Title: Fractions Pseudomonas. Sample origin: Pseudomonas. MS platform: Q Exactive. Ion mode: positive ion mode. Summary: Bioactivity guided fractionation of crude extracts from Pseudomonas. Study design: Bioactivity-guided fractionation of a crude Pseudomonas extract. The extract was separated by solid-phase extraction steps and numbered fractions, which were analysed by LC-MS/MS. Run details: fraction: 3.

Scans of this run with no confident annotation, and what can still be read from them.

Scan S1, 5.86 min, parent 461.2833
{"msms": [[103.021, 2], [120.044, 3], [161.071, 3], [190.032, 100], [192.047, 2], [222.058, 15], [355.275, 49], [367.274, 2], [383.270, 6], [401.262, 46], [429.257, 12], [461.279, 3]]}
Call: Ranked ion formulas (unconfirmed): C26H41N2O3S+ (100% of fragment height). Top candidate: [M+H]+ of C26H40N2O3S. Under C26H41N2O3S+: main product ions: 429.257 C25H37N2O2S+, 401.262 C24H37N2OS+, 383.270 C24H35N2O2+, 355.275 C23H35N2O+, 222.058 C11H12NO2S+, 190.032 C10H8NOS+. Mass differences fit CH4O to 429.257, C2H4O2 to 401.262.

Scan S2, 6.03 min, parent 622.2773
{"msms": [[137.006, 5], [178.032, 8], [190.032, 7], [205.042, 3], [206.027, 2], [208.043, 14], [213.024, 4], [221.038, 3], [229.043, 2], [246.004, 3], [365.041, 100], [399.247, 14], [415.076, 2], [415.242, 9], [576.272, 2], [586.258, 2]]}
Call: Ranked ion formulas (unconfirmed): C34H44N3O4S2+ (100% of fragment height).

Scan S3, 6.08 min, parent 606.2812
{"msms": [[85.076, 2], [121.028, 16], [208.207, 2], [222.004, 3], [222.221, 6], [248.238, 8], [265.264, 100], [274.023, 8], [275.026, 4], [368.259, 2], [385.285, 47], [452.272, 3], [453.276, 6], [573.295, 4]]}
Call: Ranked ion formulas (unconfirmed): C33H40N3O8+ (91% of fragment height).

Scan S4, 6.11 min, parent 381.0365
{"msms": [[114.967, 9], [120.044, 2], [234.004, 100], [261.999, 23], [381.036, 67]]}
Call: Tentative composition C19H13N2O3S2+. Estimated probability 0.67.
Peak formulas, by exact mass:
381.036 = C19H13N2O3S2+ precursor
261.999 = C12H8NO2S2+
234.004 = C11H8NOS2+
114.967 = C4H3S2+

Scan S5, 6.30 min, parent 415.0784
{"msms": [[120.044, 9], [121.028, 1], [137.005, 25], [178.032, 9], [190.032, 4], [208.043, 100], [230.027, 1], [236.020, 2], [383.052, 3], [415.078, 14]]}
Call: Tentative composition C20H19N2O4S2+. Estimated probability 0.77.
Peak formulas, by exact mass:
415.078 = C20H19N2O4S2+ precursor
208.043 = C10H10NO2S+
190.032 = C10H8NOS+
178.032 = C9H8NOS+
137.005 = C7H5OS+
120.044 = C7H6NO+

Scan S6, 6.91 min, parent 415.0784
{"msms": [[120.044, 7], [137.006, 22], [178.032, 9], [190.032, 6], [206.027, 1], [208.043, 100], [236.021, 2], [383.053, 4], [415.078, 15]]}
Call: Tentative composition C20H19N2O4S2+. Estimated probability 0.77.
Peak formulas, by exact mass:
415.078 = C20H19N2O4S2+ precursor
383.053 = C19H15N2O3S2+
208.043 = C10H10NO2S+
190.032 = C10H8NOS+
178.032 = C9H8NOS+
137.006 = C7H5OS+
120.044 = C7H6NO+

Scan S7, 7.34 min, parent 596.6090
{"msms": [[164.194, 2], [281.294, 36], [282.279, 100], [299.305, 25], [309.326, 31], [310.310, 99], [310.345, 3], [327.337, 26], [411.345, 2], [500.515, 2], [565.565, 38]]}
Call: Tentative composition C37H78N3O2+. Estimated probability 0.53.
Peak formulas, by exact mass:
565.565 = C36H73N2O2+
327.337 = C20H43N2O+
310.310 = C20H40NO+
309.326 = C20H41N2+
299.305 = C18H39N2O+
282.279 = C18H36NO+
281.294 = C18H37N2+
Possible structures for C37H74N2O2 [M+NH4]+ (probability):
N-[2-(heptadecanoylamino)ethyl]octadecanamide, CCCCCCCCCCCCCCCCCC(=O)NCCNC(=O)CCCCCCCCCCCCCCCC (50%)
something else (50%)

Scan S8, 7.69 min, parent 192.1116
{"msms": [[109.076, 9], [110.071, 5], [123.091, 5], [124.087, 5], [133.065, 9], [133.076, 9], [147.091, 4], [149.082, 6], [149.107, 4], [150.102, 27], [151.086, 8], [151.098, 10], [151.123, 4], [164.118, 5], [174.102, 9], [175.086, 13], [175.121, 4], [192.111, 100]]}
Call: Mass differences fit NH3 to 175.086, HNCO to 149.107, CH3NO to 147.091. Small ions: 174.102 C10H12N3+, 164.118 C9H14N3+, 151.098 C7H11N4+, 150.102 C8H12N3+, 149.107 C9H13N2+, 149.082 C7H9N4+, 147.091 C9H11N2+, 133.076 C8H9N2+, 124.087 C6H10N3+, 123.091 C7H11N2+, 109.076 C6H9N2+.

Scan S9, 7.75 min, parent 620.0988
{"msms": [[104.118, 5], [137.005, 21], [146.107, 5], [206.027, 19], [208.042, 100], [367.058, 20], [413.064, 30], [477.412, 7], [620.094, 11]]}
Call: Tentative composition C30H26N3O6S3+. Estimated probability 0.55.
Peak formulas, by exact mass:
620.094 = C30H26N3O6S3+ precursor
208.042 = C10H10NO2S+
206.027 = C10H8NO2S+
137.005 = C7H5OS+
